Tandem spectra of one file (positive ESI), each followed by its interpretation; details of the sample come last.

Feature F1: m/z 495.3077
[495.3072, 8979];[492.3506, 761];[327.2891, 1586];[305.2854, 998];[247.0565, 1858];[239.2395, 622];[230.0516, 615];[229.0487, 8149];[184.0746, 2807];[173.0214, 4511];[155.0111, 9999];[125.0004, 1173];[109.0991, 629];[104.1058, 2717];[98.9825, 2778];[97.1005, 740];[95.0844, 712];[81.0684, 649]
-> Probably LPG O-18:2, C24H47O8P, as [M+H]+. Estimated probability 0.71. Elutes at 495 s.
Assigned peaks: 95.0844 C7H11+; 97.1005 C7H13+; 125.0004 C2H6O4P+; 155.0111 C3H8O5P+; 173.0214 C3H10O6P+; 239.2395 C16H31O+; 305.2854 C21H37O+; 327.2891 C20H39O3+; 495.3072 C24H48O8P+ precursor

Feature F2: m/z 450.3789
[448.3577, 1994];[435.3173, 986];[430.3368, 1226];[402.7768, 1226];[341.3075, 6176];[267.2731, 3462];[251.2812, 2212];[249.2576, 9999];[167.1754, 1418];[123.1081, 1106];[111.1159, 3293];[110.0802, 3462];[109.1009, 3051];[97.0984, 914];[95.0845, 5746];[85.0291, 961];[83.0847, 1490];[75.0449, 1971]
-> Low-mass fragments fit 111.1159 C8H15+, 85.0291 C4H5O2+, 83.0847 C6H11+, 75.0449 C3H7O2+. Candidate ion formulas, none certain: C24H52NO6+ (score 0.14, explains 40%). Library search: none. Elutes at 516 s.

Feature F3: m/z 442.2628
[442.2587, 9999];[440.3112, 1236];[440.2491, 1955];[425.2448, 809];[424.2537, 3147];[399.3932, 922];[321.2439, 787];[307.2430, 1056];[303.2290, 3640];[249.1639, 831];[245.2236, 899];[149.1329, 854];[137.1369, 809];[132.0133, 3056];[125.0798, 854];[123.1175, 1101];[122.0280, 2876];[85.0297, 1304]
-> Losses from the precursor: H2O to 424.2537. Low-mass fragments fit 149.1329 C11H17+, 123.1175 C9H15+, 85.0297 C4H5O2+. Formula: undetermined. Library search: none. Elutes at 389 s.

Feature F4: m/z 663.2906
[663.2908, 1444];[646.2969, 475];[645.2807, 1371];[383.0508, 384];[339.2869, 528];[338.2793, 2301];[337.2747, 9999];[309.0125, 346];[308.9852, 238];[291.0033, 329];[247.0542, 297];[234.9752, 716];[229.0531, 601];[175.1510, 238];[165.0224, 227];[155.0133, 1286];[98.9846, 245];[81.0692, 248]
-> Losses from the precursor: H2O to 645.2807. Candidate ion formulas, none certain: C34H44N2NaO10+ (score 0.87, explains 87%). Top candidate: [M+Na]+ of C34H44N2O10. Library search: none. Elutes at 416 s.

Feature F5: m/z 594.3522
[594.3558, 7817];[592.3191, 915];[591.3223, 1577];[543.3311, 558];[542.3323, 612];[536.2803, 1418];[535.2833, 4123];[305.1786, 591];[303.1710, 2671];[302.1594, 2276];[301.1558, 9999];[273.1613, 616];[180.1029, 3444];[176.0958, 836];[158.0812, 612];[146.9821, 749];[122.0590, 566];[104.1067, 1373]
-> A weak lead: LPC 22:4, C30H54NO7P, [M+Na]+. This scan alone may not settle the call. Estimated probability 0.67. Elutes at 476 s.
Assigned peaks: 104.1067 C5H14NO+; 146.9821 C2H5NaO4P+; 158.0812 C7H12NO3+; 180.1029 C10H14NO2+; 535.2833 C27H45NaO7P+; 536.2803 C26H44NNaO7P+; 594.3558 C30H54NNaO7P+ precursor

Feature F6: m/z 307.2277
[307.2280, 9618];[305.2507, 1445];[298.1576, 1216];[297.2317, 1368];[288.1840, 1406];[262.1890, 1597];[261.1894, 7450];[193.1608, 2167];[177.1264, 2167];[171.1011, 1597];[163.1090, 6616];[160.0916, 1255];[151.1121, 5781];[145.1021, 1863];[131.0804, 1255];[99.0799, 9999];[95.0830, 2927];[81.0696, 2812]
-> Tentative composition C19H31O3+. Elutes at 530 s.

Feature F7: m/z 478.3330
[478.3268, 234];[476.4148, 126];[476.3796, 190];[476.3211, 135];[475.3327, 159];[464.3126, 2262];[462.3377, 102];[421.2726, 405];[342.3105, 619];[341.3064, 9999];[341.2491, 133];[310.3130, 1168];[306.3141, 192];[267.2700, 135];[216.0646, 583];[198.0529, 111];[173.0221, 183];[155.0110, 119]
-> Tentative composition C24H49NO6P+. Estimated probability 0.85. Elutes at 504 s.
Assigned peaks: 310.3130 C20H40NO+; 341.3064 C21H41O3+; 421.2726 C21H42O6P+; 464.3126 C23H47NO6P+; 478.3268 C24H49NO6P+ precursor
Candidates for C24H50NO7P [M+H-H2O]+, with the chance of each: CCCCCCCCCCCCCCCCCC(=O)OCC(O)COP(=O)(O)OCCNC, p=0.25; none of these, p=0.75

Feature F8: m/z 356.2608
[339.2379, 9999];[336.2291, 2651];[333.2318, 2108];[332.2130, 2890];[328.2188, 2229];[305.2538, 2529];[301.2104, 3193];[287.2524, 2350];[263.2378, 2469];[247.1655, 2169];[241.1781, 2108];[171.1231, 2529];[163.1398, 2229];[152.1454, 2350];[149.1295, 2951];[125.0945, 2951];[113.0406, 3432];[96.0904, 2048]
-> Formula: undetermined. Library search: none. Elutes at 417 s.

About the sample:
Organism: Mus musculus
MS platform: maXis
Preparation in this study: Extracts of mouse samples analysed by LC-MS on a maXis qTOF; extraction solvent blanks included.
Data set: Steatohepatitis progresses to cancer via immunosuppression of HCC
